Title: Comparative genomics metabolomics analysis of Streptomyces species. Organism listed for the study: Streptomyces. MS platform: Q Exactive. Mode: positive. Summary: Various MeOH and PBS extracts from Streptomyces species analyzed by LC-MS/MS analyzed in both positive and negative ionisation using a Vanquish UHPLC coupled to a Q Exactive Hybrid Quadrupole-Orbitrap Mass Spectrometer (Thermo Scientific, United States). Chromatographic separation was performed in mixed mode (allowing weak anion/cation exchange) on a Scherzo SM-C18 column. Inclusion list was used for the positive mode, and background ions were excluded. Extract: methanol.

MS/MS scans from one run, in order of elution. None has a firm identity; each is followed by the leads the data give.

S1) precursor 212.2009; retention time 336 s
70.0658 , 18 = C4H8N+
72.0450 , 10 = C3H6NO+
83.0862 , 31 = C6H11+
86.0970 , 12 = C5H12N+
87.1007 , 8
95.0860 , 15 = C7H11+
97.1017 , 45 = C7H13+
149.1331 , 7 = C11H17+ (loss of C2H9NO)
153.0519 , 45
170.1539 , 30 = C10H20NO+ (loss of C3H6)
170.1904 , 100 = C11H24N+ (loss of C2H2O)
174.9908 , 10
189.0070 , 38
193.0023 , 11
194.0491 , 7
194.0823 , 7
207.0177 , 38
212.2010 , 52 = precursor
Interpretation: C13H26NO+; most likely C13H25NO as [M+H]+. No structure assigned.

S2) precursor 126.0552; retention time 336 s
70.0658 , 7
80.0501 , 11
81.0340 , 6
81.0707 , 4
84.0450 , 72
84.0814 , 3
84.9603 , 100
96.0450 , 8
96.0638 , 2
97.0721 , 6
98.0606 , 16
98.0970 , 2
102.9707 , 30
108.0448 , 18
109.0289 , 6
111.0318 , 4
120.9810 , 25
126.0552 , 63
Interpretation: Ion formula C6H8NO2+; adduct and structure open. May be an in-source fragment.

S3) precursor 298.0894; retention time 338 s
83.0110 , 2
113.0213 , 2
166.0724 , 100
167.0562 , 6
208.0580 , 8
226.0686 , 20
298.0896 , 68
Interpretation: Ion formula C11H17NNaO7+; adduct and structure open. Another ion of the same compound would help confirm this.

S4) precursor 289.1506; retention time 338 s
72.0451 , 18 = C3H6NO+
85.0401 , 2
95.0611 , 2
102.0554 , 15 = C4H8NO2+
114.0553 , 100 = C5H8NO2+
119.0817 , 22 = C4H11N2O2+
127.0391 , 26 = C6H7O3+
143.0817 , 2
145.0611 , 7 = C5H9N2O3+
155.0815 , 14 = C7H11N2O2+
156.0656 , 16 = C7H10NO3+
172.1082 , 2
176.1030 , 10 = C6H14N3O3+
207.0185 , 2
214.1186 , 9 = C9H16N3O3+ (loss of C2H5NO2)
215.1028 , 4 = C9H15N2O4+ (loss of C2H6N2O)
232.1292 , 14 = C9H18N3O4+ (loss of C2H3NO)
258.1089 , 12 = C10H16N3O5+ (loss of CH5N)
Interpretation: C11H21N4O5+; most likely C11H20N4O5 as [M+H]+. No structure assigned.

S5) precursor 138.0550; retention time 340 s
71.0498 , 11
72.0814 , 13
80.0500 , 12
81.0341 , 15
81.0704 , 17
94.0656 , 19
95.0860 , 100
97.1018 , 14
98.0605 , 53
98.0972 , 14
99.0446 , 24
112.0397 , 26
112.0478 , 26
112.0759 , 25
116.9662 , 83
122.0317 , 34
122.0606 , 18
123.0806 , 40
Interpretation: Best ion formula, uncertain: C7H8NO2+. Some main peaks are unassigned, so the spectrum may be mixed.

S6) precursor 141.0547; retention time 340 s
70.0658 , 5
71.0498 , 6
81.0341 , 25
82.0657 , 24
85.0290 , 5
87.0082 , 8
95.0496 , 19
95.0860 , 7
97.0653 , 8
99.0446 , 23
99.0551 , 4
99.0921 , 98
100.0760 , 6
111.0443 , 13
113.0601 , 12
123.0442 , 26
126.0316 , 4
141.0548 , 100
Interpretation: Ion formula C7H9O3+; adduct and structure open.

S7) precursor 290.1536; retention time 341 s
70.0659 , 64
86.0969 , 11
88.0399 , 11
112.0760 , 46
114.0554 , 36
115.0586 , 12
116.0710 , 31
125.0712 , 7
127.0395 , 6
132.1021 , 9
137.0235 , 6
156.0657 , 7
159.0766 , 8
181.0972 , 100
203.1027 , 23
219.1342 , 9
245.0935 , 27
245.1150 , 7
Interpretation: Best ion formula, uncertain: C11H21N4O5+. What was isolated is the M+1 isotope of that ion.

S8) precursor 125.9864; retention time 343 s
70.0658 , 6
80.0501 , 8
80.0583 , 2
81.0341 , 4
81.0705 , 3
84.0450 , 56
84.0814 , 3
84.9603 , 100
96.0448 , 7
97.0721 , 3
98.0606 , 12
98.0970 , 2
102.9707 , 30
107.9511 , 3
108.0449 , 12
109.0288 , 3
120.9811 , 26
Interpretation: Reads as calcium adduct ion (CaC3H4NO2+).

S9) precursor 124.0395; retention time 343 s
78.0344 , 1 = C5H4N+ (loss of CH2O2)
79.0548 , 1
80.0502 , 5 = C5H6N+ (loss of CO2)
81.0705 , 1
82.0294 , 1 = C4H4NO+ (loss of C2H2O)
82.0658 , 1
96.0449 , 11 = C5H6NO+ (loss of CO)
96.0812 , 3
106.0655 , 1
112.0396 , 11
124.0395 , 100 = precursor
Interpretation: C6H6NO2+; most likely C6H5NO2 as [M+H]+. No structure assigned.

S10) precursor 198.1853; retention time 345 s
71.0861 , 4
72.0451 , 10 = C3H6NO+
72.0815 , 3
81.0704 , 2
83.0862 , 65 = C6H11+
86.0607 , 7 = C4H8NO+
86.0972 , 7 = C5H12N+
93.0705 , 2
97.1017 , 22 = C7H13+
100.0762 , 3
112.0761 , 3
114.0917 , 2
120.8784 , 6
128.1070 , 2
152.1066 , 3
156.1748 , 100 = C10H22N+ (loss of C2H2O)
170.1175 , 3
198.1853 , 53 = precursor
Interpretation: C12H24NO+; most likely C12H23NO as [M+H]+. No structure assigned.

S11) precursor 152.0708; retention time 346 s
79.0548 , 5 = C6H7+ (loss of C2H3NO2)
81.0705 , 4 = C6H9+ (loss of C2HNO2)
82.0657 , 3
92.0499 , 3
92.9005 , 4
92.9045 , 4
95.0497 , 6 = C6H7O+ (loss of C2H3NO)
96.0815 , 4
106.0657 , 5 = C7H8N+ (loss of CH2O2)
107.0496 , 67 = C7H7O+ (loss of CH3NO)
107.0860 , 6
109.1017 , 6
110.0605 , 100 = C6H8NO+ (loss of C2H2O)
111.0444 , 3
124.0759 , 13 = C7H10NO+ (loss of CO)
134.0602 , 8 = C8H8NO+ (loss of H2O)
135.0809 , 7
152.0708 , 33 = precursor
Interpretation: Best ion formula, uncertain: C8H10NO2+. This scan alone may not settle the call.

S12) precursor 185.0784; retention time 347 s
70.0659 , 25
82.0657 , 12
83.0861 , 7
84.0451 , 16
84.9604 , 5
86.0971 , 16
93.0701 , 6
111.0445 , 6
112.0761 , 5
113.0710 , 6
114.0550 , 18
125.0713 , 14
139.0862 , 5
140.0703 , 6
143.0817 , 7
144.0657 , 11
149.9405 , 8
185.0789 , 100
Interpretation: Low-mass fragments fit 144.0657 C6H10NO3+, 143.0817 C6H11N2O2+, 125.0713 C6H9N2O+, 114.0550 C5H8NO2+, 113.0710 C5H9N2O+, 112.0761 C6H10NO+, 111.0445 C6H7O2+, 83.0861 C6H11+, 82.0657 C5H8N+.

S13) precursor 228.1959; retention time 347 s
70.0658 , 11 = C4H8N+
71.0692 , 6
72.0814 , 6 = C4H10N+
81.0704 , 5 = C6H9+
95.0860 , 13 = C7H11+
109.1016 , 6 = C8H13+
113.0794 , 4
114.0554 , 4
122.0605 , 4
126.0553 , 7
138.0553 , 4
151.1485 , 7 = C11H19+ (loss of C2H7NO2)
182.0966 , 4
182.1538 , 5 = C11H20NO+ (loss of C2H6O)
183.1128 , 6
186.1854 , 100 = C11H24NO+ (loss of C2H2O)
211.1076 , 4
228.1959 , 39 = precursor
Interpretation: C13H26NO2+; most likely C13H25NO2 as [M+H]+. No structure assigned.
Ranked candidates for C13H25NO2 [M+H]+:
  0.14 N-(9-methyl-8-oxodecyl)acetamide, CC(=O)NCCCCCCCC(=O)C(C)C
  0.13 N-(10-oxoundecyl)acetamide, CC(=O)CCCCCCCCCNC(C)=O
  0.12 CCCC(O)CC1CCCC(CC(C)=O)N1
  0.04 N-(8-oxoundecyl)acetamide, CCCC(=O)CCCCCCCNC(C)=O
  0.57 other

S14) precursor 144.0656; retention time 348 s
70.0658 , 33 = C4H8N+ (loss of C2H2O3)
71.0498 , 63 = C4H7O+ (loss of C2H3NO2)
74.0607 , 4
82.0658 , 12 = C5H8N+ (loss of CH2O3)
84.0451 , 6 = C4H6NO+ (loss of C2H4O2)
86.0605 , 3
86.0970 , 18
91.0548 , 9
100.0400 , 4
100.0478 , 6
100.0761 , 49 = C5H10NO+ (loss of CO2)
100.1123 , 4
117.0576 , 3
118.0655 , 100
118.9676 , 3
128.0191 , 3
128.0504 , 4
128.0708 , 25
Interpretation: Ion formula C6H10NO3+; adduct and structure open.

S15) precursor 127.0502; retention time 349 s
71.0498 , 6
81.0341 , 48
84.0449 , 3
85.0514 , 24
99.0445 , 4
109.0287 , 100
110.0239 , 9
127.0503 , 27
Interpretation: C5H7N2O2+; most likely C5H6N2O2 as [M+H]+. No structure assigned.

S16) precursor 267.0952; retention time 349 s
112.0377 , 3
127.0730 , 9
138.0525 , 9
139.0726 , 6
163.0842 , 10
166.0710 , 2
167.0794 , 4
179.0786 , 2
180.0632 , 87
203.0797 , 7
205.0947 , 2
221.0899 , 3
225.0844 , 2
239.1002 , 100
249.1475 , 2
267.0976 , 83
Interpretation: Ranked ion formulas (unconfirmed): C10H16N2NaO5+, score 0.09. Mass differences fit CO to 239.1002.

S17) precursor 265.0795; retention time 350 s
85.0514 , 3
97.0514 , 2
107.0496 , 5 = C7H7O+
127.0729 , 100
139.0728 , 86 = C6H12NaO2+
149.0322 , 23 = C5H6N2NaO2+
265.0793 , 33 = precursor
Interpretation: Ion formula C10H14N2NaO5+; adduct and structure open. Class: Pyrimidine nucleosides.

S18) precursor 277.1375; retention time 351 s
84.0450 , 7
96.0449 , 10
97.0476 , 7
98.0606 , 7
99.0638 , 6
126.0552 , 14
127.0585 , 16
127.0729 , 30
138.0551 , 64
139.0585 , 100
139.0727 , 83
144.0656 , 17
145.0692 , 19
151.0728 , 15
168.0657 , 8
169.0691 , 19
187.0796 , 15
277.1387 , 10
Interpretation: Possibly a dimer of the ion at 139.0727. Low-mass fragments fit 144.0656 C6H10NO3+, 98.0606 C5H8NO+, 96.0449 C5H6NO+, 84.0450 C4H6NO+.

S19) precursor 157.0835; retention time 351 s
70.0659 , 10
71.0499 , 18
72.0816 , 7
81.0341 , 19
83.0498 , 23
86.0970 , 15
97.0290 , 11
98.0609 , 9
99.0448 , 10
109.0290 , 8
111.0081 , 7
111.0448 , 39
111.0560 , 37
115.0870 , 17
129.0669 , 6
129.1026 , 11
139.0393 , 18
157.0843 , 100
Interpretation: Low-mass fragments fit 115.0870 C5H11N2O+, 111.0560 C5H7N2O+, 111.0448 C6H7O2+, 99.0448 C5H7O2+, 97.0290 C5H5O2+, 83.0498 C5H7O+, 81.0341 C5H5O+.

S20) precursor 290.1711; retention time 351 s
70.0659 , 72 = C4H8N+
74.0608 , 6 = C3H8NO+
86.0608 , 8 = C4H8NO+
88.0400 , 12 = C3H6NO2+
112.0761 , 50 = C6H10NO+
114.0553 , 38 = C5H8NO2+
115.0585 , 14
116.0710 , 29 = C5H10NO2+
119.0816 , 6 = C4H11N2O2+
125.0713 , 6 = C6H9N2O+
127.0390 , 9 = C6H7O3+
128.0425 , 7
128.0709 , 7 = C6H10NO2+
181.0973 , 100 = C9H13N2O2+
203.1027 , 19 = C8H15N2O4+ (loss of C4H9NO)
227.1031 , 6 = C10H15N2O4+ (loss of C2H9NO)
245.0931 , 24
245.1148 , 9
Interpretation: Best ion formula, uncertain: C12H24N3O5+.

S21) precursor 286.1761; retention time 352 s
70.0659 , 73 = C4H8N+
72.0817 , 4 = C4H10N+
84.9602 , 2
86.0970 , 19 = C5H12N+
116.0714 , 7 = C5H10NO2+
143.1184 , 3
173.0922 , 100 = C7H13N2O3+
176.1390 , 2
183.1501 , 8 = C10H19N2O+
211.1452 , 5 = C11H19N2O2+ (loss of C2H5NO2)
286.1747 , 18 = precursor
Interpretation: Tentatively Ile-Pro-Gly, CCC(C)C(N)C(=O)N1CCCC1C(=O)NCC(=O)O or a related isomer (C13H23N3O4, [M+H]+).
Ranked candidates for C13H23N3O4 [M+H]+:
  0.30 Leu-Pro-Gly, CC(C)CC(N)C(=O)N1CCCC1C(=O)NCC(=O)O
  0.10 Ile-Pro-Gly, CCC(C)C(N)C(=O)N1CCCC1C(=O)NCC(=O)O
  0.60 other

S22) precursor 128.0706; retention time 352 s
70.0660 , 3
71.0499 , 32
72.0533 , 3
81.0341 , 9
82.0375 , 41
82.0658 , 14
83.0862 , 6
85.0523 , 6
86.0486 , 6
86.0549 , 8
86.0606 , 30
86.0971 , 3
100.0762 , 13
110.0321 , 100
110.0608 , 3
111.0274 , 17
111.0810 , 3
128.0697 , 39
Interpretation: Ion formula C6H10NO2+; adduct and structure open. This scan alone may not settle the call.

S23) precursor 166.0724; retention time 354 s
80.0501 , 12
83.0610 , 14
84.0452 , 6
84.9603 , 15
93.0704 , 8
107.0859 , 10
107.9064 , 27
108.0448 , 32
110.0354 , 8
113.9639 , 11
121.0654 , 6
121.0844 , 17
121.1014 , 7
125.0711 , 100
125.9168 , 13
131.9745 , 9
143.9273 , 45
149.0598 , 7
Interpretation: Best ion formula, uncertain: C6H8N5O+. This spectrum alone may not be enough to confirm it. Some main peaks are unassigned, so the spectrum may be mixed.

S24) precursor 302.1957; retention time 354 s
72.0815 , 4 = C4H10N+
81.0705 , 12 = C6H9+
84.0814 , 7 = C5H10N+
86.0970 , 8 = C5H12N+
95.0860 , 2
102.0918 , 100 = C5H12NO+
123.1171 , 26 = C9H15+
128.1072 , 5 = C7H14NO+
184.1695 , 2
185.1650 , 3
302.1961 , 57 = precursor
Interpretation: Tentatively CC1(C)CC(OC(=O)CCC(=O)O)CC(C)(C)N1CCO (C15H27NO5, [M+H]+).
Ranked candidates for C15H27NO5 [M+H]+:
  0.54 CC1(C)CC(OC(=O)CCC(=O)O)CC(C)(C)N1CCO
  0.07 CC1(C)CC(O)CC(C)(C)N1CCOC(=O)CCC(=O)O
  0.03 CCON1C(C)(C)CC(OC(=O)CCC(=O)O)CC1(C)C
  0.36 other

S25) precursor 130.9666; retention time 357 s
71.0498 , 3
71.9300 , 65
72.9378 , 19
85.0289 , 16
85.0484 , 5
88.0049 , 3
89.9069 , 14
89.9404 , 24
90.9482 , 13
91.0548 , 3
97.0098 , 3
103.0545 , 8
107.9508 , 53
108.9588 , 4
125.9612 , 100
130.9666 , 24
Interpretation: Likely inorganic or metal-containing ion.
